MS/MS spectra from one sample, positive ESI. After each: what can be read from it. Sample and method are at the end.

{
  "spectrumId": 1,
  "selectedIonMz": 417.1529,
  "msms": {"93.070": [40, "C7H9+"], "107.086": [44, "C8H11+"], "123.081": [47, "C8H11O+"], "133.101": [39, "C10H13+"], "145.101": [43, "C11H13+"], "171.117": [39, "C13H15+"], "173.096": [50, "C12H13O+"], "293.154": 44, "297.149": [37, "C19H21O3+"], "311.128": [36, "C19H19O4+"], "311.165": 35, "325.180": 47, "353.139": 36, "353.175": 55, "355.152": [43, "C19H24NaO5+"], "371.188": 47, "373.162": [45, "C19H26NaO6+"], "381.171": 55, "385.128": 39, "399.143": [89, "C20H24NaO7+"], "399.187": 104, "417.152": [1000, "C20H26NaO8+ precursor"]}
}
Best ion formula, uncertain: C20H26NaO8+. This scan alone may not settle the call. Estimated probability 0.79. It comes off at 366 s.

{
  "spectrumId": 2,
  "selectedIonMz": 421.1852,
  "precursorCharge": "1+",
  "msms": {"113.034": 172, "161.096": [114, "C11H13O+"], "199.112": [121, "C14H15O+"], "209.132": [119, "C16H17+"], "241.122": [120, "C16H17O2+"], "255.138": [127, "C17H19O2+"], "269.153": [132, "C18H21O2+"], "283.133": [131, "C18H19O3+"], "293.154": [136, "C20H21O2+"], "297.149": [169, "C19H21O3+"], "308.958": 258, "311.164": [144, "C20H23O3+"], "315.159": [133, "C19H23O4+"], "325.144": [120, "C20H21O4+"], "339.159": [145, "C21H23O4+"], "343.155": [168, "C20H23O5+"], "357.170": [293, "C21H25O5+"], "375.138": 155, "375.180": [143, "C21H27O6+"], "385.166": [235, "C22H25O6+"], "403.177": 418, "421.187": [1000, "C22H29O8+ precursor"]}
}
C22H29O8+; most likely C22H28O8 as [M+H]+. No structure assigned. Estimated probability 0.87. It comes off at 364 s.

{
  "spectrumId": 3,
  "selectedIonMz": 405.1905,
  "msms": {"119.086": [144, "C9H11+"], "187.112": [130, "C13H15O+"], "267.138": [149, "C18H19O2+"], "271.170": [132, "C18H23O2+"], "281.154": [132, "C19H21O2+"], "295.169": [178, "C20H23O2+"], "299.166": 139, "309.150": 155, "313.143": [198, "C19H21O4+"], "313.180": [150, "C20H25O3+"], "323.164": [188, "C21H23O3+"], "327.160": [142, "C20H23O4+"], "341.138": [172, "C20H21O5+"], "341.176": [257, "C21H25O4+"], "345.132": 127, "359.149": [148, "C20H23O6+"], "359.188": 186, "361.163": 126, "369.170": [318, "C22H25O5+"], "387.134": 280, "387.185": 400, "405.193": [1000, "C22H29O7+ precursor"]}
}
C22H29O7+; most likely C22H28O7 as [M+H]+. No structure assigned. Estimated probability 0.84. It comes off at 377 s.

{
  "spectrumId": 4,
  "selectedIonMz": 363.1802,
  "msms": {"157.101": [252, "C12H13+"], "171.117": [280, "C13H15+"], "197.133": [305, "C15H17+"], "215.107": [289, "C14H15O2+"], "229.123": [281, "C15H17O2+"], "239.107": 286, "239.143": [287, "C17H19O+"], "243.138": [275, "C16H19O2+"], "257.118": [293, "C16H17O3+"], "257.154": [267, "C17H21O2+"], "271.134": [348, "C17H19O3+"], "271.168": 306, "281.154": [270, "C19H21O2+"], "285.149": [316, "C18H21O3+"], "299.128": [446, "C18H19O4+"], "299.165": [518, "C19H23O3+"], "317.139": [449, "C18H21O5+"], "317.175": [319, "C19H25O4+"], "327.160": [440, "C20H23O4+"], "345.133": 580, "345.171": [783, "C20H25O5+"], "363.181": [1000, "C20H27O6+ precursor"]}
}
C20H27O6+; most likely C20H26O6 as [M+H]+. No structure assigned. Estimated probability 0.90. It comes off at 361 s.

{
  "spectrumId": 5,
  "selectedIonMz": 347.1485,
  "msms": {"105.070": [87, "C8H9+"], "145.101": [82, "C11H13+"], "157.101": [111, "C12H13+"], "159.081": [80, "C11H11O+"], "171.117": [128, "C13H15+"], "195.117": [107, "C15H15+"], "199.112": [80, "C14H15O+"], "209.133": [83, "C16H17+"], "211.148": [88, "C16H19+"], "213.127": [96, "C15H17O+"], "227.143": [104, "C16H19O+"], "241.123": [120, "C16H17O2+"], "255.138": [150, "C17H19O2+"], "283.134": [159, "C18H19O3+"], "283.169": 203, "287.165": 94, "301.144": [189, "C18H21O4+"], "301.180": 168, "311.164": 100, "329.138": [221, "C19H21O5+"], "329.175": 296, "347.148": [1000, "C19H23O6+ precursor"]}
}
C19H23O6+; most likely C19H22O6 as [M+H]+. No structure assigned. Estimated probability 0.78. It comes off at 383 s.
Candidates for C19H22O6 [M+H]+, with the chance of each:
  Gibberellic acid, C=C1CC23CC1(O)CCC2C12C=CC(O)C(C)(C(=O)O1)C2C3C(=O)O, p=0.17
  Ponalactone A, CC(C)C1OC(=O)C=C2C1=CC1OC(=O)C3(C)C(O)C4OC4C2(C)C13, p=0.06
  other, p=0.77

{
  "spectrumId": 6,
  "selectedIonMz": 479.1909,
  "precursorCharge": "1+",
  "msms": {"89.060": [234, "C4H9O2+"], "93.070": [100, "C7H9+"], "95.049": [120, "C6H7O+"], "105.070": [101, "C8H9+"], "107.086": [98, "C8H11+"], "109.065": [95, "C7H9O+"], "123.081": [123, "C8H11O+"], "133.086": [114, "C6H13O3+"], "135.081": [119, "C9H11O+"], "145.101": [96, "C11H13+"], "159.117": [98, "C12H15+"], "161.097": [96, "C11H13O+"], "163.075": [98, "C10H11O2+"], "171.117": [112, "C13H15+"], "173.096": [101, "C12H13O+"], "201.091": [98, "C13H13O2+"], "203.107": [136, "C13H15O2+"], "209.132": [108, "C16H17+"], "397.164": [136, "C23H25O6+"], "415.175": [133, "C23H27O7+"], "443.169": 126, "479.194": [1000, "C24H31O10+ precursor"]}
}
Best ion formula, uncertain: C24H31O10+. Estimated probability 0.82. It comes off at 368 s.

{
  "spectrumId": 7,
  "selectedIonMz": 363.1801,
  "msms": {"145.101": [207, "C11H13+"], "159.117": [210, "C12H15+"], "171.117": [290, "C13H15+"], "185.133": [218, "C14H17+"], "229.122": [211, "C15H17O2+"], "239.143": [222, "C17H19O+"], "243.138": [236, "C16H19O2+"], "257.116": [232, "C16H17O3+"], "257.153": [295, "C17H21O2+"], "271.133": [232, "C17H19O3+"], "271.169": [264, "C18H23O2+"], "281.154": [276, "C19H21O2+"], "285.148": [237, "C18H21O3+"], "299.128": [223, "C18H19O4+"], "299.164": [588, "C19H23O3+"], "303.159": [253, "C18H23O4+"], "317.138": [294, "C18H21O5+"], "317.175": [444, "C19H25O4+"], "327.159": [423, "C20H23O4+"], "345.132": 532, "345.170": [627, "C20H25O5+"], "363.180": [1000, "C20H27O6+ precursor"]}
}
C20H27O6+; most likely C20H26O6 as [M+H]+. No structure assigned. Estimated probability 0.90. It comes off at 385 s.

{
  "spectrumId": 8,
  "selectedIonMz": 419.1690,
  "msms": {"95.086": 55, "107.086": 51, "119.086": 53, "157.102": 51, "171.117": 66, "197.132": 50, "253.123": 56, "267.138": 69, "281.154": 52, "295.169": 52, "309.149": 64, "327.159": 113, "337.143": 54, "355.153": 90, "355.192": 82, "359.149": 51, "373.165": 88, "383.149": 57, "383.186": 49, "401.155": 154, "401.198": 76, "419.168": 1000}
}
Likely metal adduct ion. Estimated probability 0.63. It comes off at 370 s.

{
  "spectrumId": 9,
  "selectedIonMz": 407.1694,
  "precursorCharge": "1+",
  "msms": {"119.085": [90, "C9H11+"], "173.097": [80, "C12H13O+"], "185.133": [80, "C14H17+"], "187.112": [76, "C13H15O+"], "241.122": [92, "C16H17O2+"], "255.138": [92, "C17H19O2+"], "269.120": 75, "283.133": [125, "C18H19O3+"], "297.149": [109, "C19H21O3+"], "301.143": [97, "C18H21O4+"], "311.127": [94, "C19H19O4+"], "315.160": [134, "C19H23O4+"], "325.144": [136, "C20H21O4+"], "325.180": 77, "329.139": [105, "C19H21O5+"], "343.154": [205, "C20H23O5+"], "343.191": 76, "347.150": [80, "C19H23O6+"], "361.165": [131, "C20H25O6+"], "371.148": 107, "389.158": 308, "407.169": [1000, "C21H27O8+ precursor"]}
}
C21H27O8+; most likely C21H26O8 as [M+H]+. No structure assigned. Estimated probability 0.84. It comes off at 366 s.

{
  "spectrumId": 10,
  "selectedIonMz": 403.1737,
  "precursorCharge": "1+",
  "msms": {"105.070": [49, "C8H9+"], "107.086": [51, "C8H11+"], "109.065": [57, "C7H9O+"], "119.086": [42, "C9H11+"], "197.133": [45, "C15H17+"], "251.142": [48, "C18H19O+"], "279.138": [41, "C19H19O2+"], "293.155": 51, "297.149": [58, "C19H21O3+"], "307.133": [43, "C20H19O3+"], "311.165": [65, "C20H23O3+"], "325.143": [58, "C20H21O4+"], "339.159": [93, "C21H23O4+"], "341.173": 41, "343.154": [61, "C20H23O5+"], "357.170": [96, "C21H25O5+"], "362.165": 43, "367.154": [47, "C22H23O5+"], "367.191": 42, "385.162": 148, "385.204": 64, "403.174": [1000, "C22H27O7+ precursor"]}
}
Best ion formula, uncertain: C22H27O7+. This scan alone may not settle the call. Estimated probability 0.76. It comes off at 387 s.

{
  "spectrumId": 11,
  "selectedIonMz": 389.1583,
  "msms": {"133.101": [36, "C10H13+"], "185.096": [39, "C13H13O+"], "195.117": [38, "C15H15+"], "237.128": [49, "C17H17O+"], "255.138": [41, "C17H19O2+"], "265.122": [40, "C18H17O2+"], "279.138": [37, "C19H19O2+"], "283.133": [53, "C18H19O3+"], "283.169": [39, "C19H23O2+"], "297.149": [57, "C19H21O3+"], "311.129": [41, "C19H19O4+"], "325.144": [61, "C20H21O4+"], "325.181": 61, "327.158": 46, "329.139": [41, "C19H21O5+"], "343.153": [80, "C20H23O5+"], "343.191": 57, "353.139": [54, "C21H21O5+"], "353.176": 45, "371.148": [131, "C21H23O6+"], "371.188": 82, "389.158": [1000, "C21H25O7+ precursor"]}
}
Best ion formula, uncertain: C21H25O7+. This scan alone may not settle the call. Estimated probability 0.85. It comes off at 367 s.

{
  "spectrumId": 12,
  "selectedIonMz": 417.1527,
  "msms": {"107.086": [50, "C8H11+"], "109.065": [56, "C7H9O+"], "119.086": [48, "C9H11+"], "133.101": [47, "C10H13+"], "135.081": [47, "C9H11O+"], "187.112": [47, "C13H15O+"], "189.091": [47, "C12H13O2+"], "209.133": [49, "C16H17+"], "265.122": [43, "C18H17O2+"], "283.170": 62, "293.153": 45, "297.150": 49, "307.169": 42, "335.164": 53, "339.159": 52, "353.175": 104, "371.186": 84, "373.164": 64, "381.170": 57, "399.141": [72, "C20H24NaO7+"], "399.183": 148, "417.151": [1000, "C20H26NaO8+ precursor"]}
}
Best ion formula, uncertain: C20H26NaO8+. Estimated probability 0.58. It comes off at 388 s.

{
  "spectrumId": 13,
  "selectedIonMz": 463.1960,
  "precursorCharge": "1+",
  "msms": {"93.070": [103, "C7H9+"], "95.049": [102, "C6H7O+"], "95.086": [121, "C7H11+"], "105.070": [99, "C8H9+"], "107.086": [102, "C8H11+"], "109.065": [98, "C7H9O+"], "119.086": [109, "C9H11+"], "161.096": [101, "C11H13O+"], "171.117": [99, "C13H15+"], "203.106": [102, "C13H15O2+"], "227.107": [100, "C15H15O2+"], "237.128": [103, "C17H17O+"], "253.122": [102, "C17H17O2+"], "279.139": 115, "339.161": 98, "353.176": [118, "C22H25O4+"], "381.169": 125, "385.164": [111, "C22H25O6+"], "399.179": 142, "427.169": 175, "445.189": 224, "463.198": [1000, "C24H31O9+ precursor"]}
}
Best ion formula, uncertain: C24H31O9+. Estimated probability 0.84. It comes off at 374 s.

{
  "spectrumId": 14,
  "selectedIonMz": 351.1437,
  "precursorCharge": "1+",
  "msms": {"157.101": [247, "C12H13+"], "171.117": [264, "C13H15+"], "185.096": [188, "C13H13O+"], "203.107": [189, "C13H15O2+"], "213.128": [189, "C15H17O+"], "217.123": [201, "C14H17O2+"], "227.107": [196, "C15H15O2+"], "231.102": [206, "C14H15O3+"], "241.123": [188, "C16H17O2+"], "245.117": [231, "C15H17O3+"], "259.133": [306, "C16H19O3+"], "269.154": 218, "273.114": 200, "287.128": [358, "C17H19O4+"], "287.164": 383, "305.139": [333, "C17H21O5+"], "305.175": 243, "315.123": [224, "C18H19O5+"], "315.159": 330, "333.133": [456, "C18H21O6+"], "333.170": 554, "351.143": [1000, "C18H23O7+ precursor"]}
}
Best ion formula, uncertain: C18H23O7+. Estimated probability 0.89. It comes off at 365 s.

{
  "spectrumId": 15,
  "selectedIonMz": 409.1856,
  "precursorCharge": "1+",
  "msms": {"107.085": [405, "C8H11+"], "199.112": [451, "C14H15O+"], "211.112": [431, "C15H15O+"], "225.128": [398, "C16H17O+"], "229.122": [492, "C15H17O2+"], "243.138": [489, "C16H19O2+"], "267.140": 437, "271.133": [418, "C17H19O3+"], "285.149": [635, "C18H21O3+"], "299.128": [494, "C18H19O4+"], "299.164": [519, "C19H23O3+"], "313.144": [466, "C19H21O4+"], "317.139": [464, "C18H21O5+"], "327.159": [746, "C20H23O4+"], "331.155": [563, "C19H23O5+"], "345.133": [547, "C19H21O6+"], "345.171": [874, "C20H25O5+"], "355.156": 410, "363.181": [491, "C20H27O6+"], "373.165": [816, "C21H25O6+"], "391.137": 424, "391.179": 1000}
}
C21H29O8+; most likely C21H28O8 as [M+H]+. No structure assigned. Estimated probability 0.92. It comes off at 360 s.

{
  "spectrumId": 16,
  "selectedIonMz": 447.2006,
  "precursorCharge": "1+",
  "msms": {"95.049": [599, "C6H7O+"], "105.070": [507, "C8H9+"], "107.086": [492, "C8H11+"], "109.065": [464, "C7H9O+"], "119.085": [589, "C9H11+"], "157.102": [459, "C12H13+"], "159.081": [478, "C11H11O+"], "209.133": [466, "C16H17+"], "215.107": [445, "C14H15O2+"], "223.148": [518, "C17H19+"], "225.128": [463, "C16H17O+"], "323.165": [507, "C21H23O3+"], "341.174": 533, "355.191": [471, "C22H27O4+"], "369.170": [484, "C22H25O5+"], "383.185": [652, "C23H27O5+"], "387.142": 454, "401.197": [556, "C23H29O6+"], "403.172": 502, "411.180": [616, "C24H27O6+"], "429.148": 591, "429.196": 1000}
}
Best ion formula, uncertain: C24H31O8+. This scan alone may not settle the call. Estimated probability 0.89. It comes off at 388 s.

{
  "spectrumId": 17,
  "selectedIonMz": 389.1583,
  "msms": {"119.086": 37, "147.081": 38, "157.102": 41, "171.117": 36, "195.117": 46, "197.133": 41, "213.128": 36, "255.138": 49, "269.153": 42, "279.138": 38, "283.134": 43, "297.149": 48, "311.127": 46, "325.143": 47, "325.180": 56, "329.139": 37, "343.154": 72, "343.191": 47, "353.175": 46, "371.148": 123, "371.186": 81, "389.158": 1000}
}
Likely calcium adduct ion: CaC15H29N2O7+. Estimated probability 0.50. It comes off at 387 s.

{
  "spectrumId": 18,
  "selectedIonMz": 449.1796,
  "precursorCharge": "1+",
  "msms": {"95.086": [63, "C7H11+"], "105.070": [59, "C8H9+"], "107.086": [65, "C8H11+"], "109.065": [63, "C7H9O+"], "135.081": [79, "C9H11O+"], "145.101": [60, "C11H13+"], "173.097": [59, "C12H13O+"], "197.133": [56, "C15H17+"], "237.128": [78, "C17H17O+"], "325.144": [93, "C20H21O4+"], "339.160": [77, "C21H23O4+"], "343.155": [57, "C20H23O5+"], "367.155": [60, "C22H23O5+"], "367.195": 98, "385.162": 101, "387.180": [63, "C22H27O6+"], "403.175": [78, "C22H27O7+"], "413.202": 89, "417.154": [57, "C22H25O8+"], "431.159": 100, "431.212": 85, "449.180": [1000, "C23H29O9+ precursor"]}
}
Best ion formula, uncertain: C23H29O9+. This scan alone may not settle the call. Estimated probability 0.83. It comes off at 379 s.

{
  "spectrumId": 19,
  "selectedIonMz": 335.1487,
  "msms": {"157.101": [216, "C12H13+"], "159.117": [228, "C12H15+"], "171.117": [212, "C13H15+"], "173.096": [160, "C12H13O+"], "187.112": [167, "C13H15O+"], "201.128": [206, "C14H17O+"], "215.107": [166, "C14H15O2+"], "225.128": [185, "C16H17O+"], "229.122": [273, "C15H17O2+"], "243.138": [376, "C16H19O2+"], "257.117": [159, "C16H17O3+"], "257.154": [158, "C17H21O2+"], "271.133": [434, "C17H19O3+"], "271.169": 335, "275.129": [190, "C16H19O4+"], "289.144": [447, "C17H21O4+"], "289.180": 185, "299.128": [211, "C18H19O4+"], "299.165": 252, "317.139": [492, "C18H21O5+"], "317.175": 566, "335.148": [1000, "C18H23O6+ precursor"]}
}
C18H23O6+; most likely C18H22O6 as [M+H]+. No structure assigned. Estimated probability 0.75. It comes off at 387 s.

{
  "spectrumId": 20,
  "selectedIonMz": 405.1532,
  "msms": {"157.101": [74, "C12H13+"], "173.097": [56, "C12H13O+"], "225.128": [58, "C16H17O+"], "253.121": 67, "267.138": [71, "C18H19O2+"], "281.118": [59, "C18H17O3+"], "281.152": 72, "295.169": 71, "299.128": [63, "C18H19O4+"], "299.165": [59, "C19H23O3+"], "313.144": [74, "C19H21O4+"], "323.165": 91, "327.122": [54, "C19H19O5+"], "327.160": [69, "C20H23O4+"], "341.138": [79, "C20H21O5+"], "341.176": 125, "359.147": 65, "359.186": 79, "369.172": 101, "387.134": 89, "387.184": 138, "405.152": [1000, "C21H25O8+ precursor"]}
}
The ion is C21H25O8+. Possibly formed in the source. Estimated probability 0.94. It comes off at 377 s.

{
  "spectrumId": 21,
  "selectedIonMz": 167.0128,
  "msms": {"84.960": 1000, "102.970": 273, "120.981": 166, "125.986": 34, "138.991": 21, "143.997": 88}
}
Likely inorganic or metal-containing ion. Estimated probability 0.80. It comes off at 370 s.

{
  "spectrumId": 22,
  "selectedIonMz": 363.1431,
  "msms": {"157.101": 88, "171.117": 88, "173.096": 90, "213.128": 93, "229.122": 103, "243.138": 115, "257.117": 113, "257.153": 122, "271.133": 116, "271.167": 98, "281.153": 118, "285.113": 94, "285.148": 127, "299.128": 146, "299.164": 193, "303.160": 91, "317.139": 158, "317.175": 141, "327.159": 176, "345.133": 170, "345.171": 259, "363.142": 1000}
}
Mass differences fit H2O to 345.133, CH2O2 to 317.139, CH2O2 + H2O to 299.128. By mass alone: 171.117 C13H15+, 157.101 C12H13+. No formula scored well. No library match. It comes off at 364 s.

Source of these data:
Source given for the study: environmental samples
MS platform: Q Exactive
Preparation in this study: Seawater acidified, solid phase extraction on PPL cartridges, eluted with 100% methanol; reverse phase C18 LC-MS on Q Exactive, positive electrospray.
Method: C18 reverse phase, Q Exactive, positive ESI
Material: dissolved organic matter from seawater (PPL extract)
Extract: solid phase extraction (PPL), methanol
Data set: Lab ETNP 2017 and 2018
MassIVE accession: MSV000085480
